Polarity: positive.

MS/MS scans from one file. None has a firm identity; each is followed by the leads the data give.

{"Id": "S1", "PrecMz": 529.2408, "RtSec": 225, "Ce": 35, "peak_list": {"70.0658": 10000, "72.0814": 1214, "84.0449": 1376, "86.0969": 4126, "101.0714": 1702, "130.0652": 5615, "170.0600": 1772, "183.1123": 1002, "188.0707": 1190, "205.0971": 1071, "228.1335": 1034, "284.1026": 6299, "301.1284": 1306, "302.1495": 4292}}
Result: Fragments with one fitting formula: 130.0652 C9H8N+, 101.0714 C4H9N2O+, 86.0969 C5H12N+, 84.0449 C4H6NO+. Often a marker: 130.0652 (indole methylene), 86.0969 (leucine or isoleucine immonium); isomers are possible.

{"Id": "S2", "PrecMz": 710.4086, "RtSec": 225, "Ce": 35, "peak_list": {"70.0658": [10000, "C4H8N+"], "72.0814": [9526, "C4H10N+"], "86.0970": [5376, "C5H12N+"], "127.0867": [2363, "C6H11N2O+"], "155.0814": [2576, "C7H11N2O2+"], "169.1335": [2861, "C9H17N2O+"], "181.0970": [2069, "C9H13N2O2+"], "197.1283": [1638, "C10H17N2O2+"], "199.1077": [1904, "C9H15N2O3+"], "209.0920": [2659, "C10H13N2O3+"], "215.1390": [6768, "C10H19N2O3+"], "272.1602": [1985, "C12H22N3O4+"], "280.1654": [2678, "C14H22N3O3+"], "308.1602": [1221, "C15H22N3O4+"]}}
Result: [M+H]+ of C33H55N7O10; probably CC(C)CC(NC(=O)C(NC(=O)C1CCCN1C(=O)C(N)CCC(=O)O)C(C)C)C(=O)NCC(=O)N1CCCC1C(=O)NC(C(=O)O)C(C)C or a near isomer. (p = 0.74).
Candidates for C33H55N7O10 [M+H]+, with the chance of each: 0.74 CC(C)CC(NC(=O)C(NC(=O)C1CCCN1C(=O)C(N)CCC(=O)O)C(C)C)C(=O)NCC(=O)N1CCCC1C(=O)NC(C(=O)O)C(C)C; 0.26 something else

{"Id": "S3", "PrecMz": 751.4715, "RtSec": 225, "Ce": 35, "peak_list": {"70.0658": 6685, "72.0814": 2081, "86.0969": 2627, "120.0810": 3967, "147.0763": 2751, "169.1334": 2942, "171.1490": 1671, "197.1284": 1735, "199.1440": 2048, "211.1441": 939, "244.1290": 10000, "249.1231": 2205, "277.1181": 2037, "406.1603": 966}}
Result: Fragments with one fitting formula: 171.1490 C9H19N2O+, 169.1334 C9H17N2O+, 147.0763 C5H11N2O3+, 120.0810 C8H10N+, 86.0969 C5H12N+. Often a marker: 120.0810 (phenylalanine immonium), 86.0969 (leucine or isoleucine immonium); isomers are possible.

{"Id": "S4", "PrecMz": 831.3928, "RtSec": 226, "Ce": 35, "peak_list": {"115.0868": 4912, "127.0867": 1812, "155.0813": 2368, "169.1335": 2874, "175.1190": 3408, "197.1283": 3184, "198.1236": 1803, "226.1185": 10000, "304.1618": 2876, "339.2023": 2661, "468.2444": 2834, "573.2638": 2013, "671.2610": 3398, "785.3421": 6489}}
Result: Fragments with one fitting formula: 169.1335 C9H17N2O+, 155.0813 C7H11N2O2+, 127.0867 C6H11N2O+, 115.0868 C5H11N2O+.

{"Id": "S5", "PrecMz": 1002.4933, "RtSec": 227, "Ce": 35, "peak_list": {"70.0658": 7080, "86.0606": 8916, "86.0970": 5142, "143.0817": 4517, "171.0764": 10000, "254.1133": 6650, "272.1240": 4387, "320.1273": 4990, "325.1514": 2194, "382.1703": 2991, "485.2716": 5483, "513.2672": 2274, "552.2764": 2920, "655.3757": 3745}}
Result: Fragments with one fitting formula: 171.0764 C7H11N2O3+, 143.0817 C6H11N2O2+, 86.0970 C5H12N+, 86.0606 C4H8NO+. Often a marker: 86.0970 (leucine or isoleucine immonium); isomers are possible.

{"Id": "S6", "PrecMz": 282.1313, "RtSec": 227, "Ce": 35, "peak_list": {"70.0658": 113, "135.0552": 100, "207.0222": 179, "225.0327": 450, "236.0687": 100, "252.1205": [553, "C11H19NNaO4+"], "264.0436": 89, "264.0876": 125, "264.1204": [4146, "C12H19NNaO4+"], "282.1309": [10000, "C12H21NNaO5+ precursor"]}}
Result: Best ion formula, uncertain: C12H21NNaO5+. (p = 0.79)

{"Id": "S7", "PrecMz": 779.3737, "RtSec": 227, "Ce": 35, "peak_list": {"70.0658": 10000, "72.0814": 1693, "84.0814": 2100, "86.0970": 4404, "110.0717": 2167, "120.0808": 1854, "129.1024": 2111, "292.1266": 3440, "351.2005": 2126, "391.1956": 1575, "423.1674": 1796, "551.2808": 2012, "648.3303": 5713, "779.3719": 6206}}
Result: Fragments with one fitting formula: 129.1024 C6H13N2O+, 120.0808 C8H10N+, 110.0717 C5H8N3+. Often a marker: 120.0808 (phenylalanine immonium), 110.0717 (histidine immonium); isomers are possible.

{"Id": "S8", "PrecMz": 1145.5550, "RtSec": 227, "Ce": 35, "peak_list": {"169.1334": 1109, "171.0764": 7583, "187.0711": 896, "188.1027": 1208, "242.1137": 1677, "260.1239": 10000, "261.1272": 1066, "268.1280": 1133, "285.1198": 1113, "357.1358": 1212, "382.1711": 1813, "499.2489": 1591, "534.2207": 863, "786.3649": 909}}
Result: Fragments with one fitting formula: 171.0764 C7H11N2O3+, 169.1334 C9H17N2O+.
